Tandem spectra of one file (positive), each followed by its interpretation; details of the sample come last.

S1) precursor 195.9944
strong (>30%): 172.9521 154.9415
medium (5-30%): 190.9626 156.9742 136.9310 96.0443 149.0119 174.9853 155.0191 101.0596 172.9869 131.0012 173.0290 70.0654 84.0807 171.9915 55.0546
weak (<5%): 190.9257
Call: Unknown. Observed at 15 s.

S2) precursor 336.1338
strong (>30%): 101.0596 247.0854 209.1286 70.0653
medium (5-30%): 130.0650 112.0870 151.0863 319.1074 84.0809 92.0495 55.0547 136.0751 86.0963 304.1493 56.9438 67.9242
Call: Likely formula C19H17N3O3 ([M+H]+, ion C19H18N3O3+). This scan alone may not settle the call. (p = 0.80). Observed at 170 s.
Annotated peaks: 319.1074 = C19H15N2O3+ (loss of NH3) | 247.0854 = C16H11N2O+ (loss of C3H7NO2) | 151.0863 = C8H11N2O+ | 136.0751 = C8H10NO+ | 130.0650 = C9H8N+ | 112.0870 = C5H10N3+ | 101.0596 = C5H9O2+ | 92.0495 = C6H6N+ | 84.0809 = C5H10N+ | 70.0653 = C4H8N+ | 55.0547 = C4H7+

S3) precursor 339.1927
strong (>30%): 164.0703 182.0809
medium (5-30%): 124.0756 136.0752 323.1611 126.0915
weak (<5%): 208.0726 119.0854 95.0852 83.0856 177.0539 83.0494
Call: Fragments with one fitting formula: 126.0915 C7H12NO+, 124.0756 C7H10NO+. Observed at 201 s.

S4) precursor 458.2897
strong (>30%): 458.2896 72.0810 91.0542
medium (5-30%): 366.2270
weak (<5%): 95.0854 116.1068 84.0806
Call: Tentative composition C27H40NO5+. (p = 0.82). Observed at 225 s.
Annotated peaks: 458.2896 = C27H40NO5+ precursor | 366.2270 = C20H32NO5+ (loss of C7H8) | 116.1068 = C6H14NO+ | 95.0854 = C7H11+ | 91.0542 = C7H7+ | 84.0806 = C5H10N+ | 72.0810 = C4H10N+

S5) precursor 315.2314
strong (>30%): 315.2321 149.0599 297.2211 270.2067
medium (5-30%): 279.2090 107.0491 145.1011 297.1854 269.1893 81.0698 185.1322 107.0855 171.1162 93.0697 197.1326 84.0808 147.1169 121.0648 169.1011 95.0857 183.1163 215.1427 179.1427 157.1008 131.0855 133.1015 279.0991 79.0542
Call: Mass differences fit H2O to 297.2211, C2H6O to 269.1893. Fragments with one fitting formula: 171.1162 C13H15+, 169.1011 C13H13+, 157.1008 C12H13+, 147.1169 C11H15+, 145.1011 C11H13+, 133.1015 C10H13+, 131.0855 C10H11+, 121.0648 C8H9O+, 107.0855 C8H11+, 107.0491 C7H7O+, 95.0857 C7H11+, 93.0697 C7H9+, 84.0808 C5H10N+, 81.0698 C6H9+, 79.0542 C6H7+. Often a marker: 84.0808 (lysine or pipecolate immonium); isomers are possible. Observed at 183 s.

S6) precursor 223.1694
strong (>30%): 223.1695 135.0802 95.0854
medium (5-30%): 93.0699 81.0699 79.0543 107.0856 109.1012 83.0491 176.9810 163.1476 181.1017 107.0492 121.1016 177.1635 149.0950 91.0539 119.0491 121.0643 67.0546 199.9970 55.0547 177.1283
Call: Tentative composition C14H23O2+. This scan alone may not settle the call. (p = 0.88). Observed at 245 s.
Annotated peaks: 223.1695 = C14H23O2+ precursor | 177.1635 = C13H21+ (loss of CH2O2) | 163.1476 = C12H19+ (loss of C2H4O2) | 149.0950 = C10H13O+ (loss of C4H10O) | 135.0802 = C9H11O+ (loss of C5H12O) | 121.1016 = C9H13+ | 121.0643 = C8H9O+ | 119.0491 = C8H7O+ | 109.1012 = C8H13+ | 107.0856 = C8H11+ | 107.0492 = C7H7O+ | 95.0854 = C7H11+ | 93.0699 = C7H9+ | 91.0539 = C7H7+ | 83.0491 = C5H7O+ | 81.0699 = C6H9+ | 79.0543 = C6H7+ | 67.0546 = C5H7+ | 55.0547 = C4H7+

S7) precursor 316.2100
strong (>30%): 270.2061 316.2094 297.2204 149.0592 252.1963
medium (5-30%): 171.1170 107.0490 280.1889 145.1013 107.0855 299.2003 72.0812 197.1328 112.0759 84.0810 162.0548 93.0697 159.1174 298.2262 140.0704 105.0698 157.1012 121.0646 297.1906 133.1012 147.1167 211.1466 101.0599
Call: Mass differences fit 2 H2O to 280.1889. Fragments with one fitting formula: 171.1170 C13H15+, 159.1174 C12H15+, 157.1012 C12H13+, 147.1167 C11H15+, 145.1013 C11H13+, 140.0704 C7H10NO2+, 133.1012 C10H13+, 112.0759 C6H10NO+, 107.0855 C8H11+, 107.0490 C7H7O+, 105.0698 C8H9+, 101.0599 C5H9O2+, 93.0697 C7H9+, 84.0810 C5H10N+, 72.0812 C4H10N+. Observed at 183 s.

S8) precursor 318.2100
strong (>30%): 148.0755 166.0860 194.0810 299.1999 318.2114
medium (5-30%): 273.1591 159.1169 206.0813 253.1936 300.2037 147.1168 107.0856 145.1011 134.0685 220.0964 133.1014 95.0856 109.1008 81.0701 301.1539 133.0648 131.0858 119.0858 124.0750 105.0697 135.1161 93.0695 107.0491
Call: Fragments with one fitting formula: 109.1008 C8H13+, 107.0856 C8H11+, 107.0491 C7H7O+, 105.0697 C8H9+, 95.0856 C7H11+, 93.0695 C7H9+, 81.0701 C6H9+. Observed at 216 s.

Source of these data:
Organism: Mus musculus
MS platform: Q Exactive
Material: stool
Strain: C57BL/6N
Time: surgery
Latitude and longitude as deposited: 42.06 N, 87.67 W
Method: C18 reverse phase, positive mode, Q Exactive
Extract: methanol-water (1:1)
Sleep: ad libitum
Treatment: BBS (control)
Dataset: ONR Primary - Stool
Accession: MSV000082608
